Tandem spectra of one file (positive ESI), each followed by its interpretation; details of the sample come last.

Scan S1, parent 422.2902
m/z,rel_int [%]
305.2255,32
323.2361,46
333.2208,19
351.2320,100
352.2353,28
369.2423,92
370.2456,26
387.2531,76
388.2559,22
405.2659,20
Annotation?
[M+NH4]+ of C24H36O5; a weak lead is 3a-7,12-diketo-cholanic-acid, CC(CCC(=O)O)C1CCC2C3C(=O)CC4CC(O)CCC4(C)C3CC(=O)C12C or something close to it. Confidence 0.64. It comes off at 3.8 min.
Chance of each structure for C24H36O5 [M+NH4]+: 3a-7,12-diketo-cholanic-acid, CC(CCC(=O)O)C1CCC2C3C(=O)CC4CC(O)CCC4(C)C3CC(=O)C12C, p=0.33; 3alpha-Hydroxy-1,7-dioxo-5beta-cholan-24-oic Acid, CC(CCC(=O)O)C1CCC2C3C(=O)CC4CC(O)CC(=O)C4(C)C3CCC12C, p=0.05; CC(CCC(=O)O)C1CCC2C3CC(=O)C4CC(=O)CCC4(C)C3CC(O)C12C, p=0.03; something else, p=0.59
Annotated peaks: 305.2255 C23H29+; 323.2361 C23H31O+ (loss of CH9NO4); 333.2208 C24H29O+ (loss of H11NO4); 351.2320 C24H31O2+ (loss of H9NO3); 369.2423 C24H33O3+ (loss of 2 H2O + NH3); 387.2531 C24H35O4+ (loss of H2O + NH3); 405.2659 C24H37O5+ (loss of NH3)

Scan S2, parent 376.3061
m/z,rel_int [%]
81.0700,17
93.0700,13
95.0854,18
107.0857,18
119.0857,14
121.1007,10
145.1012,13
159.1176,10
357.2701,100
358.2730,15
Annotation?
Best ion formula, uncertain: C20H42NO5+. This scan alone may not settle the call. Confidence 0.76. It comes off at 3.8 min.
Annotated peaks: 81.0700 C6H9+; 93.0700 C7H9+; 95.0854 C7H11+; 107.0857 C8H11+; 119.0857 C9H11+; 121.1007 C9H13+; 145.1012 C11H13+; 159.1176 C12H15+

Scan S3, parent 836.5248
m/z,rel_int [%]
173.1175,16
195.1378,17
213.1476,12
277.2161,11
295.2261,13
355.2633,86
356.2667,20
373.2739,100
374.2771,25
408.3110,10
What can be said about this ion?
Unassigned. It comes off at 3.8 min.

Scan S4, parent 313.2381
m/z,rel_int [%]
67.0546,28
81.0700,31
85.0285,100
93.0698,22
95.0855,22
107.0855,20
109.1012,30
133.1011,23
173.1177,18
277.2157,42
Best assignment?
Likely formula C18H32O4 ([M+H]+, ion C18H33O4+). Confidence 0.72. It comes off at 3.8 min.
Annotated peaks: 67.0546 C5H7+; 81.0700 C6H9+; 85.0285 C4H5O2+; 93.0698 C7H9+; 95.0855 C7H11+; 107.0855 C8H11+; 109.1012 C8H13+; 133.1011 C10H13+; 173.1177 C9H17O3+; 277.2157 C18H29O2+ (loss of 2 H2O)

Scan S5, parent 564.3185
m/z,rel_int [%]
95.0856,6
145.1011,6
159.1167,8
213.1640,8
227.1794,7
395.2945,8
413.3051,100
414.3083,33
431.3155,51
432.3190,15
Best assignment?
Likely formula C27H46O9S ([M+NH4]+, ion C27H50NO9S+). It comes off at 3.8 min.

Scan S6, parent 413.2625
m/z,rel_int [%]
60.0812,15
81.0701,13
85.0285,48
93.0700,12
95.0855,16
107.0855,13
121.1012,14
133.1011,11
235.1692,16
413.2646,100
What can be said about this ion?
Low-mass fragments fit 133.1011 C10H13+, 121.1012 C9H13+, 107.0855 C8H11+, 95.0855 C7H11+, 93.0700 C7H9+, 85.0285 C4H5O2+, 81.0701 C6H9+, 60.0812 C3H10N+. Often a marker: 85.0285 (the acylcarnitine marker); isomers are possible. It comes off at 3.8 min.

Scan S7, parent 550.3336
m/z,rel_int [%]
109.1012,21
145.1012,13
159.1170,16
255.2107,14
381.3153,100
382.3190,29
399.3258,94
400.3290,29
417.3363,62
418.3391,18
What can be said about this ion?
Low-mass fragments fit 159.1170 C12H15+, 145.1012 C11H13+, 109.1012 C8H13+. It comes off at 3.8 min.

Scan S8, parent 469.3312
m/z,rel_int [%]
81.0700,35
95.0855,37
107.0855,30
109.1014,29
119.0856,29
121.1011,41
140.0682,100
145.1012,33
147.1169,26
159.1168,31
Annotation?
Low-mass fragments fit 159.1168 C12H15+, 147.1169 C11H15+, 145.1012 C11H13+, 121.1011 C9H13+, 119.0856 C9H11+, 109.1014 C8H13+, 107.0855 C8H11+, 95.0855 C7H11+, 81.0700 C6H9+. It comes off at 3.9 min.

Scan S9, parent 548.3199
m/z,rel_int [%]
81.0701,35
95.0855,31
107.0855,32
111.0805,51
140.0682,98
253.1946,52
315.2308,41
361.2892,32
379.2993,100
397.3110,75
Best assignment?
Low-mass fragments fit 107.0855 C8H11+, 95.0855 C7H11+, 81.0701 C6H9+. Ranked ion formulas (unconfirmed): C28H47NNaO8+ 0.14. It comes off at 3.9 min.

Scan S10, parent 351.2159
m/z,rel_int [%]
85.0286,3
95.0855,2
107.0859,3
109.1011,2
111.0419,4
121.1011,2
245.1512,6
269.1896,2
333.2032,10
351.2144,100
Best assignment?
Composition C20H31O5+; not identified further. Confidence 0.99. It comes off at 3.9 min.
Annotated peaks: 85.0286 C4H5O2+; 95.0855 C7H11+; 107.0859 C8H11+; 109.1011 C8H13+; 121.1011 C9H13+; 269.1896 C19H25O+ (loss of CH6O4); 351.2144 C20H31O5+ precursor

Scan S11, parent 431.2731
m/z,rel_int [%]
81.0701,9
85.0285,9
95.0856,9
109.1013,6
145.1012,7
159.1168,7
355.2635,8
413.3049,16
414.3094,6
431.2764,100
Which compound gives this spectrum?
Low-mass fragments fit 159.1168 C12H15+, 145.1012 C11H13+, 109.1013 C8H13+, 95.0856 C7H11+, 85.0285 C4H5O2+, 81.0701 C6H9+. It comes off at 3.9 min.

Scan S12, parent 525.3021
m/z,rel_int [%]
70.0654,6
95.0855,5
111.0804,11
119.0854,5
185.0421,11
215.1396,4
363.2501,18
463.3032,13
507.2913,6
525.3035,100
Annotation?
Losses from the precursor: H2O to 507.2913, C6H10O5 to 363.2501. Low-mass fragments fit 119.0854 C9H11+, 95.0855 C7H11+, 70.0654 C4H8N+. Often a marker: 70.0654 (proline immonium); isomers are possible. Ranked ion formulas (unconfirmed): C24H49N2O6S2+ 0.08. It comes off at 3.9 min.

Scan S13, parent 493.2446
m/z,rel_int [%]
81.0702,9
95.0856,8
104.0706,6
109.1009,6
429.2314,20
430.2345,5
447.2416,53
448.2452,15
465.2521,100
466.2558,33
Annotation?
Best ion formula, uncertain: C26H37O9+. This scan alone may not settle the call. It comes off at 3.9 min.

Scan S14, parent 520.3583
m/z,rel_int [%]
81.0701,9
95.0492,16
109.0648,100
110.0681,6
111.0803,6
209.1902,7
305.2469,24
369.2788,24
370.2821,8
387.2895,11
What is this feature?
Low-mass fragments fit 81.0701 C6H9+. It comes off at 3.9 min.

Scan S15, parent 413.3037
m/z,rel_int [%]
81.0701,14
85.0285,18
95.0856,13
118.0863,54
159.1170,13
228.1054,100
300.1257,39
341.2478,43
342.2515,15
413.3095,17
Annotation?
Composition C27H41O3+; not identified further. This scan alone may not settle the call. Some main peaks are unassigned, so the spectrum may be mixed. It comes off at 4.0 min.

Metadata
Source: Mus musculus
Instrument: Q Exactive
Study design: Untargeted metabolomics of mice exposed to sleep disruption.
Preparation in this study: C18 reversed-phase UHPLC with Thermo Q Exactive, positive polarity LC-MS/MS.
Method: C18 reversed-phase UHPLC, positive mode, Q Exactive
Treatment: sleep disruption (group not specified)
Strain: C57BL/6N
Project: ONR MouseStudy
Repository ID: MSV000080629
